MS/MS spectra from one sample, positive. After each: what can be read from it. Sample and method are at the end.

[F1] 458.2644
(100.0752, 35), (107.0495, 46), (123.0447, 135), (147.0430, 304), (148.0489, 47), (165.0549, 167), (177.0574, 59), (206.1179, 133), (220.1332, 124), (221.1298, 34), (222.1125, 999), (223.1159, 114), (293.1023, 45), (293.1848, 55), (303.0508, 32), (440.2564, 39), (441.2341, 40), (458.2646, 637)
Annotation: Likely formula C25H35N3O5 ([M+H]+, ion C25H36N3O5+). Class: Phenols. Observed at 205 s.
Ranked candidates for C25H35N3O5 [M+H]+: NCCCCN(CCCNC(=O)CCc1ccc(O)c(O)c1)C(=O)CCc1ccc(O)cc1 (in silico) 0.06; O=C(CCc1ccc(O)cc1)NCCCCNCCCNC(=O)CCc1ccc(O)c(O)c1 (in silico) 0.05; something else 0.89
Peaks: m/z 458.2646 precursor; m/z 293.1848 C16H25N2O3+; m/z 222.1125 C12H16NO3+; m/z 220.1332 C13H18NO2+; m/z 206.1179 C12H16NO2+; m/z 165.0549 C9H9O3+; m/z 123.0447 C7H7O2+; m/z 107.0495 C7H7O+

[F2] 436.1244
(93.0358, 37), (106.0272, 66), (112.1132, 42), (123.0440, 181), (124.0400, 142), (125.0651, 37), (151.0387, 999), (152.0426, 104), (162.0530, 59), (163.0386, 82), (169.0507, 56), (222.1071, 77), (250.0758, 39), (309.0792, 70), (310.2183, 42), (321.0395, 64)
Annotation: By mass alone: 169.0507 C9H5N4+, 124.0400 C6H6NO2+, 123.0440 C7H7O2+. Observed at 212 s.

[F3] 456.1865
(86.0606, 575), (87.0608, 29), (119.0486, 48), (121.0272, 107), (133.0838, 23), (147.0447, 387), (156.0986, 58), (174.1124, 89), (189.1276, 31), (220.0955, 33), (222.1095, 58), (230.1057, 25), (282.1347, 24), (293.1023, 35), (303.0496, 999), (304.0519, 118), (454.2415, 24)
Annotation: By mass alone: 174.1124 C8H16NO3+, 86.0606 C4H8NO+. Observed at 218 s.

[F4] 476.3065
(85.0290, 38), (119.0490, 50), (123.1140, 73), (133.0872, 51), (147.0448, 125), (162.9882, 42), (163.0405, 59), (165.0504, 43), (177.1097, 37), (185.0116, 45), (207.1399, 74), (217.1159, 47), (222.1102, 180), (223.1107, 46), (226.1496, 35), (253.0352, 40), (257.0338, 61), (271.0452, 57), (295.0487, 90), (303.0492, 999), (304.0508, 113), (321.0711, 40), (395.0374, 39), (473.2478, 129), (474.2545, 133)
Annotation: Composition C20H46NO11+; not identified further. A better scan would help confirm this. Much of the strong signal is not assigned to this ion. Observed at 219 s.

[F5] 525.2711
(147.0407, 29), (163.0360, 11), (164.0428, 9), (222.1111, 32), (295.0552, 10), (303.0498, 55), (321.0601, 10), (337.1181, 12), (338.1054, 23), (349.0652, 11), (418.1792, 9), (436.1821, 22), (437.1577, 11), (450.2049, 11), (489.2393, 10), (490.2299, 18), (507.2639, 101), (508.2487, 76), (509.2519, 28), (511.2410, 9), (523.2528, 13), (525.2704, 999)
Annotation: Best ion formula, uncertain: C28H37N4O6+. Another ion of the same compound would help confirm this. Observed at 222 s.

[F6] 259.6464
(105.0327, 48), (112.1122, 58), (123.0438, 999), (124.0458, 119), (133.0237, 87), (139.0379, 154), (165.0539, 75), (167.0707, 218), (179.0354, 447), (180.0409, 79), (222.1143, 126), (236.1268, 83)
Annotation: No annotation. Observed at 223 s.

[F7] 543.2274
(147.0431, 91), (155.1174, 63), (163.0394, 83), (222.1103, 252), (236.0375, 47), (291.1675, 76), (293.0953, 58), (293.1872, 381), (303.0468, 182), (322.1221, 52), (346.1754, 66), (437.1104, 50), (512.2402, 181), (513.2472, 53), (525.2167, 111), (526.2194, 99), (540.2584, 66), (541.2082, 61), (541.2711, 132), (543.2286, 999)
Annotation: Losses from the precursor: H2O to 525.2167. Observed at 223 s.

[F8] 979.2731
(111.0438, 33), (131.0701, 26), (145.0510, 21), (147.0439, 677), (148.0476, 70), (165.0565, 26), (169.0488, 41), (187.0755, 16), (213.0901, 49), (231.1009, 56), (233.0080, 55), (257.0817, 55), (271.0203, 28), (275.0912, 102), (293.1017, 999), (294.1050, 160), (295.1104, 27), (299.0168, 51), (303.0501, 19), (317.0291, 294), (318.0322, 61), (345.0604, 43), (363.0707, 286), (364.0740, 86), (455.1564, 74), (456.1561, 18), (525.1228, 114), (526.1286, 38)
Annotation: Best ion formula, uncertain: C44H51O25+. Class: Flavonoids. Observed at 233 s.
Peaks: m/z 455.1564 C21H27O11+; m/z 363.0707 C17H15O9+; m/z 345.0604 C17H13O8+; m/z 317.0291 C15H9O8+; m/z 293.1017 C15H17O6+; m/z 275.0912 C15H15O5+; m/z 257.0817 C15H13O4+; m/z 231.1009 C14H15O3+; m/z 213.0901 C14H13O2+; m/z 169.0488 C8H9O4+; m/z 147.0439 C9H7O2+

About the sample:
Source given for the study: food metagenome
Acquired on: maXis
Extract: ethanol
Material: food and beverage
Method: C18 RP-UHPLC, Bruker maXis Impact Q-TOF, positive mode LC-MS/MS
Dataset: Global Foodomics dataset 3500
